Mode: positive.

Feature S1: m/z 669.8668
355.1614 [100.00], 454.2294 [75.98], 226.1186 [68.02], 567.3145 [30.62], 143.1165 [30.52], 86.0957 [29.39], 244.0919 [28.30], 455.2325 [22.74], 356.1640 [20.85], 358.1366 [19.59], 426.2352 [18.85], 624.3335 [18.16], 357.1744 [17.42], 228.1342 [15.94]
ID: Low-mass fragments fit 86.0957 C5H12N+. Often a marker: 86.0957 (leucine or isoleucine immonium); isomers are possible. RT 4.5 min.

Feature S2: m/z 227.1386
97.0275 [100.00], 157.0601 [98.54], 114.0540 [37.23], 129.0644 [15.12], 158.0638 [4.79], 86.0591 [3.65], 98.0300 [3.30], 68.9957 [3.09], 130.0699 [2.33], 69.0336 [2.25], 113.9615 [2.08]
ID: Tentatively pentobarbital, CCCC(C)C1(CC)C(=O)NC(=O)NC1=O (C11H18N2O3, [M+H]+). Class: Azolidines. (p = 0.58). RT 4.7 min.
Structure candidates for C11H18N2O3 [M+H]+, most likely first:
  0.58 pentobarbital, CCCC(C)C1(CC)C(=O)NC(=O)NC1=O
  0.06 5-ethyl-5-pentan-3-yl-1,3-diazinane-2,4,6-trione, CCC(CC)C1(CC)C(=O)NC(=O)NC1=O
  0.06 Amobarbital, CCC1(CCC(C)C)C(=O)N=C(O)NC1=O
  0.05 5-ethyl-1-pentan-2-yl-1,3-diazinane-2,4,6-trione, CCCC(C)N1C(=O)NC(=O)C(CC)C1=O
  0.25 something else
Assigned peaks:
  97.0275 = C5H5O2+
  114.0540 = C5H8NO2+
  129.0644 = C5H9N2O2+ (C6H10O lost)
  157.0601 = C6H9N2O3+ (C5H10 lost)

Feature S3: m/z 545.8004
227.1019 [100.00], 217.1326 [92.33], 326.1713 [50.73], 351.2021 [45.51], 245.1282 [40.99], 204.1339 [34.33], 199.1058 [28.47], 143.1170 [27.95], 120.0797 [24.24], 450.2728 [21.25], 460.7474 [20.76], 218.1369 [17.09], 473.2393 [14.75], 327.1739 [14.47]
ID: Low-mass fragments fit 120.0797 C8H10N+. Often a marker: 120.0797 (phenylalanine immonium); isomers are possible. RT 4.2 min.

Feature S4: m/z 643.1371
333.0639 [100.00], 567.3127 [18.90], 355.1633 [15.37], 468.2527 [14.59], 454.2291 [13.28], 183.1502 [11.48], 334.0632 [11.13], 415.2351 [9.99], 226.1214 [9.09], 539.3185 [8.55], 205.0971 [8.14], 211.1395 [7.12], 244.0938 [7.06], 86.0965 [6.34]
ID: Ion formula probably C24H28N8NaO8S2+. A better scan would help confirm this. (p = 0.78). RT 4.4 min.
Assigned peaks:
  86.0965 = C5H12N+
  415.2351 = C23H27N8+

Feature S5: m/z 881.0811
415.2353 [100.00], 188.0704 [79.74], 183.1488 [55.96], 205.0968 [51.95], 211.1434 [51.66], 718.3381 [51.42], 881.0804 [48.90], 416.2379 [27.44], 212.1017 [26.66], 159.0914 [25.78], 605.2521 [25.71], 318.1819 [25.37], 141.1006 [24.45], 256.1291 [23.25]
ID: Low-mass fragments fit 159.0914 C10H11N2+. Often a marker: 159.0914 (tryptophan immonium); isomers are possible. RT 4.6 min.

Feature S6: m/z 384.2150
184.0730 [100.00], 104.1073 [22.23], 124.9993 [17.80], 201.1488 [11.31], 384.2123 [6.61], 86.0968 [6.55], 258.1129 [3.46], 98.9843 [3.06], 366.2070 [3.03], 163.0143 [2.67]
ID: Tentatively the lipid LPC 8:0 (C16H34NO7P, [M+H]+). (p = 0.61). RT 4.5 min.
Assigned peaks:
  86.0968 = C5H12N+
  104.1073 = C5H14NO+
  124.9993 = C2H6O4P+
  184.0730 = C5H15NO4P+
  384.2123 = precursor

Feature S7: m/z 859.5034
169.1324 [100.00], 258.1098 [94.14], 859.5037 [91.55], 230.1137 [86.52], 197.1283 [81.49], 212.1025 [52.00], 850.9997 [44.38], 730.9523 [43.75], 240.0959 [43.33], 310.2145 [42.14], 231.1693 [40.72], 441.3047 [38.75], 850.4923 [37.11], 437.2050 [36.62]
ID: No annotation. RT 4.8 min.

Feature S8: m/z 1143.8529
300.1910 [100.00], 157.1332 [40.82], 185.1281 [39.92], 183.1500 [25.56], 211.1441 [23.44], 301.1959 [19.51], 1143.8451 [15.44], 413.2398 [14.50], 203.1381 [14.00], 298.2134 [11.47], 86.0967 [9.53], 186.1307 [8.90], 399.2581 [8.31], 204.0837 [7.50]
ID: Low-mass fragments fit 157.1332 C8H17N2O+, 86.0967 C5H12N+. RT 4.6 min.

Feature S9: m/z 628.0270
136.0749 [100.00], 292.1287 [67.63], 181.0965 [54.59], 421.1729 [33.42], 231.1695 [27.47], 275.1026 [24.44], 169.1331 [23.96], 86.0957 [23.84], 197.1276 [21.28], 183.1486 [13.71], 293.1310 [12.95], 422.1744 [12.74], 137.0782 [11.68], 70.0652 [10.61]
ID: Low-mass fragments fit 169.1331 C9H17N2O+, 136.0749 C8H10NO+, 86.0957 C5H12N+, 70.0652 C4H8N+. Often a marker: 136.0749 (tyrosine immonium), 86.0957 (leucine or isoleucine immonium); isomers are possible. RT 4.9 min.

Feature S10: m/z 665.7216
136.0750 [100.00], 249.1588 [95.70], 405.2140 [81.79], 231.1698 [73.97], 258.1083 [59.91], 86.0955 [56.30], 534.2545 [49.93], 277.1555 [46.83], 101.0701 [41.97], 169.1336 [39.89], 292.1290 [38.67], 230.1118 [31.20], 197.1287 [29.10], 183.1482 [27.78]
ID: Low-mass fragments fit 136.0750 C8H10NO+, 101.0701 C4H9N2O+, 86.0955 C5H12N+. Often a marker: 136.0750 (tyrosine immonium), 86.0955 (leucine or isoleucine immonium); isomers are possible. RT 4.9 min.

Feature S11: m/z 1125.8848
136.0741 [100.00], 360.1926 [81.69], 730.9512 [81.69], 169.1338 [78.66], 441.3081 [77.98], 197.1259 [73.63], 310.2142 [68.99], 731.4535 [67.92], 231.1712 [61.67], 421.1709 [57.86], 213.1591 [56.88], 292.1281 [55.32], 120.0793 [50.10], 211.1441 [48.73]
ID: No confident match or formula. RT 5.1 min.

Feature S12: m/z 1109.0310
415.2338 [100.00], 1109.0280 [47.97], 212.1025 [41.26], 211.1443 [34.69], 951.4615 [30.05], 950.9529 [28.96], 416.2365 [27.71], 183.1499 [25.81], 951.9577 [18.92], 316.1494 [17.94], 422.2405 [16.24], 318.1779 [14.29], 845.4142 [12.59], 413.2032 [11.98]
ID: No annotation. RT 4.4 min.

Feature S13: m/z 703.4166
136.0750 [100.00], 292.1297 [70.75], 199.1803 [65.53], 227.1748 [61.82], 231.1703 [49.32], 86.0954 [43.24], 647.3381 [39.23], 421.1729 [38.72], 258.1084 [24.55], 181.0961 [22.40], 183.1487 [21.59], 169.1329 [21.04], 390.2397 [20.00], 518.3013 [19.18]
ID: Low-mass fragments fit 169.1329 C9H17N2O+, 136.0750 C8H10NO+, 86.0954 C5H12N+. Often a marker: 136.0750 (tyrosine immonium), 86.0954 (leucine or isoleucine immonium); isomers are possible. RT 5.1 min.

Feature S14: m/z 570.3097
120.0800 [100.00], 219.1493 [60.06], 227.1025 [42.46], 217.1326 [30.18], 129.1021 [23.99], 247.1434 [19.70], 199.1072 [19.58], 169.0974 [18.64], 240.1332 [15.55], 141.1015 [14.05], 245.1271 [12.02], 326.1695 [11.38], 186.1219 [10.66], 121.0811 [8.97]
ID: Low-mass fragments fit 141.1015 C7H13N2O+, 129.1021 C6H13N2O+, 120.0800 C8H10N+. Often a marker: 120.0800 (phenylalanine immonium); isomers are possible. RT 4.3 min.

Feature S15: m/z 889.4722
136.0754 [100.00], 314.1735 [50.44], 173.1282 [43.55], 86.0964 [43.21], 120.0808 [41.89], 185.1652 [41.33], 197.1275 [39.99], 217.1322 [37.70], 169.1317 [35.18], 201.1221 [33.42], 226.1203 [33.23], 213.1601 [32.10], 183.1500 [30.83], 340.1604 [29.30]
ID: Low-mass fragments fit 136.0754 C8H10NO+, 120.0808 C8H10N+, 86.0964 C5H12N+. Often a marker: 136.0754 (tyrosine immonium), 120.0808 (phenylalanine immonium), 86.0964 (leucine or isoleucine immonium); isomers are possible. RT 5.0 min.

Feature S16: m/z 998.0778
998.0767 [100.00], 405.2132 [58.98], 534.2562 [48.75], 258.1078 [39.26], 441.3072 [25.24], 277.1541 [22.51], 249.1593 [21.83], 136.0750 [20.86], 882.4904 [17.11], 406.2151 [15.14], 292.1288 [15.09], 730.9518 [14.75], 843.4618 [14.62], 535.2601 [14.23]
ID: Low-mass fragments fit 136.0750 C8H10NO+. Often a marker: 136.0750 (tyrosine immonium); isomers are possible. RT 4.9 min.

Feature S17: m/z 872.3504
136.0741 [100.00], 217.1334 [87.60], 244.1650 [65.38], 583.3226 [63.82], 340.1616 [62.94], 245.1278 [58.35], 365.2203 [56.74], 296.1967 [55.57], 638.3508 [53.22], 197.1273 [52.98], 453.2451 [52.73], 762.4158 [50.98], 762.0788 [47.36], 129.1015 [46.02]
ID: Low-mass fragments fit 129.1015 C6H13N2O+. RT 5.0 min.

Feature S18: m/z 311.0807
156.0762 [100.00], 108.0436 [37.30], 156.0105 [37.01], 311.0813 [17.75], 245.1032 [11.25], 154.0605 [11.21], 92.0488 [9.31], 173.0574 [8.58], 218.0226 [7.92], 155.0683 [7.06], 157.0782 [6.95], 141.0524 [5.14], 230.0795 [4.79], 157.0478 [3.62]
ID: Likely Sulfadimethoxine, COc1cc(NS(=O)(=O)c2ccc(N)cc2)nc(OC)n1 (C12H14N4O4S, [M+H]+). Class: Benzene and substituted derivatives. (p = 0.79). RT 4.3 min.
Structure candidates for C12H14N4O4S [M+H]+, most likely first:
  0.79 Sulfadimethoxine, COc1cc(NS(=O)(=O)c2ccc(N)cc2)nc(OC)n1
  0.09 sulphamoprine, COc1cc(OC)nc(NS(=O)(=O)c2ccc(N)cc2)n1
  0.05 Sulfadoxine, COc1ncnc(NS(=O)(=O)c2ccc(N)cc2)c1OC
  0.07 something else
Assigned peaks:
  92.0488 = C6H6N+
  108.0436 = C6H6NO+
  154.0605 = C6H8N3O2+
  156.0105 = C6H6NO2S+
  156.0762 = C6H10N3O2+
  218.0226 = C6H8N3O4S+ (C6H7N lost)
  245.1032 = C12H13N4O2+ (H2O2S lost)
  311.0813 = precursor

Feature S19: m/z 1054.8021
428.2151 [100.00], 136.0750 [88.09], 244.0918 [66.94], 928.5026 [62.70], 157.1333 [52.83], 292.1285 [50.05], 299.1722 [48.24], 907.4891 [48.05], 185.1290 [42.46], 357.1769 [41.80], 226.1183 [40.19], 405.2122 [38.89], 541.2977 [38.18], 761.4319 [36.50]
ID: Low-mass fragments fit 157.1333 C8H17N2O+, 136.0750 C8H10NO+. Often a marker: 136.0750 (tyrosine immonium); isomers are possible. RT 5.0 min.

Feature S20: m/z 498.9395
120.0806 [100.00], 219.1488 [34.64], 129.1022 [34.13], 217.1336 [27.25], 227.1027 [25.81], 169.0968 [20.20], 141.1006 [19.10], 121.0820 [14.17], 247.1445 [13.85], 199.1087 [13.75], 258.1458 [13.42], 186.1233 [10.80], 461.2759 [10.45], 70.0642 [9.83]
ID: Low-mass fragments fit 129.1022 C6H13N2O+, 120.0806 C8H10N+, 70.0642 C4H8N+. Often a marker: 120.0806 (phenylalanine immonium); isomers are possible. RT 4.3 min.

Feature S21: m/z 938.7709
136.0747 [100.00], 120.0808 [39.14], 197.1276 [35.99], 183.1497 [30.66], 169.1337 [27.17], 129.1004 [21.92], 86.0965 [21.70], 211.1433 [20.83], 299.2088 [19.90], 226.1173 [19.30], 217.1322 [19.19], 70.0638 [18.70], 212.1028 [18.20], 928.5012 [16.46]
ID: Low-mass fragments fit 120.0808 C8H10N+, 86.0965 C5H12N+. Often a marker: 120.0808 (phenylalanine immonium), 86.0965 (leucine or isoleucine immonium); isomers are possible. RT 5.1 min.

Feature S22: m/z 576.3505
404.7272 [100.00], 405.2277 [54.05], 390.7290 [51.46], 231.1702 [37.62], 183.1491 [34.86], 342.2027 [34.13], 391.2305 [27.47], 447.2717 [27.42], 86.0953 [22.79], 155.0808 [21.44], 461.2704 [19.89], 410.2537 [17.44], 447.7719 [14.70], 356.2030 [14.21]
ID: Ion formula probably C28H46N7O6+. This spectrum alone may not be enough to confirm it. (p = 0.64). RT 4.5 min.
Assigned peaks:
  86.0953 = C5H12N+
  155.0808 = C7H11N2O2+
  183.1491 = C10H19N2O+
  231.1702 = C11H23N2O3+
  342.2027 = C17H24N7O+
  356.2030 = C14H26N7O4+
  410.2537 = C23H32N5O2+
  461.2704 = C22H35N7O4+•

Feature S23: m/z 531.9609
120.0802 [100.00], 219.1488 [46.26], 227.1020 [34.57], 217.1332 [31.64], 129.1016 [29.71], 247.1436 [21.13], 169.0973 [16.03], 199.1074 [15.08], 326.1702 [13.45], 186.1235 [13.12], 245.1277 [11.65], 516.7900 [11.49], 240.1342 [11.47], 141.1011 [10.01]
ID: Low-mass fragments fit 129.1016 C6H13N2O+, 120.0802 C8H10N+. Often a marker: 120.0802 (phenylalanine immonium); isomers are possible. RT 4.3 min.

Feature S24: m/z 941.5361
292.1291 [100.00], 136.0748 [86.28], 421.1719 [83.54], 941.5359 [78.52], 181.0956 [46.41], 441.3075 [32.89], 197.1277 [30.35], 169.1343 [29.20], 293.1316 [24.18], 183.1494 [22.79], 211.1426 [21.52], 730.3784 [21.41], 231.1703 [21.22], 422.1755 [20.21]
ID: No confident match or formula. RT 4.9 min.

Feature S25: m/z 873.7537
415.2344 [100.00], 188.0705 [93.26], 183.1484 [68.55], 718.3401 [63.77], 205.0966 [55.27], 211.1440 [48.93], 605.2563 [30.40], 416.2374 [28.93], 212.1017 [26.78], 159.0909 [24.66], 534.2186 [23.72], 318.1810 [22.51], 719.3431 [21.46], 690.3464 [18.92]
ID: Low-mass fragments fit 159.0909 C10H11N2+. Often a marker: 159.0909 (tryptophan immonium); isomers are possible. RT 4.6 min.

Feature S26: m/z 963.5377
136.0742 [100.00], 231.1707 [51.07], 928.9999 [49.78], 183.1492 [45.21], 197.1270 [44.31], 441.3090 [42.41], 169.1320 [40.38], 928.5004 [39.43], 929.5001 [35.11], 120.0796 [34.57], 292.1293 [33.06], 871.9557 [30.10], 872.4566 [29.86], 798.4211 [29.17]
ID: Low-mass fragments fit 120.0796 C8H10N+. Often a marker: 120.0796 (phenylalanine immonium); isomers are possible. RT 5.1 min.

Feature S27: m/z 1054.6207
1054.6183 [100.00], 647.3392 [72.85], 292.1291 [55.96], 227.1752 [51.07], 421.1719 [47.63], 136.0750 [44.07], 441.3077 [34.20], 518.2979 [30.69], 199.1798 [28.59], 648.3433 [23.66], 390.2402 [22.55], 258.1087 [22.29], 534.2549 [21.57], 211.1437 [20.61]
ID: Low-mass fragments fit 136.0750 C8H10NO+. Often a marker: 136.0750 (tyrosine immonium); isomers are possible. RT 5.1 min.

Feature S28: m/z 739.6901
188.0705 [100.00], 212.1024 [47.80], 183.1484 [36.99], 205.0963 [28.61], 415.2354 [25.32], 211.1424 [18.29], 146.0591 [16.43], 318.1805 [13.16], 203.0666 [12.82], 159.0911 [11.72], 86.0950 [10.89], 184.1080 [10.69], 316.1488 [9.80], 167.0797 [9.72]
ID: Low-mass fragments fit 159.0911 C10H11N2+. RT 4.4 min.

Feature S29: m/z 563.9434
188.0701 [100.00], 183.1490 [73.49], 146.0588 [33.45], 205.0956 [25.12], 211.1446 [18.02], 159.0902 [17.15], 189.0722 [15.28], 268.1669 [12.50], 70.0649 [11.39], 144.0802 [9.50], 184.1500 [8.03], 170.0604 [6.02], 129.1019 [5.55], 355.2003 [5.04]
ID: Low-mass fragments fit 159.0902 C10H11N2+, 144.0802 C10H10N+, 129.1019 C6H13N2O+, 70.0649 C4H8N+. Often a marker: 159.0902 (tryptophan immonium); isomers are possible. RT 4.2 min.

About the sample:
Species: Bos taurus (cow) with fermenting bacteria
Mass spectrometer: maXis
Study design: Metabolite profiling of commercial and homemade yogurts, milk with yogurt culture, and organic milk from a food metabolomics class project. Samples differ by product type and brand, with a few runs of solvent blanks and standards.
Sample: extract: ethanol-water (19:1); brand: homemade (Horizon milk + Voskos yogurt); material: milk with yogurt culture; method: C18 reverse phase, positive ESI, maXis Impact
Study: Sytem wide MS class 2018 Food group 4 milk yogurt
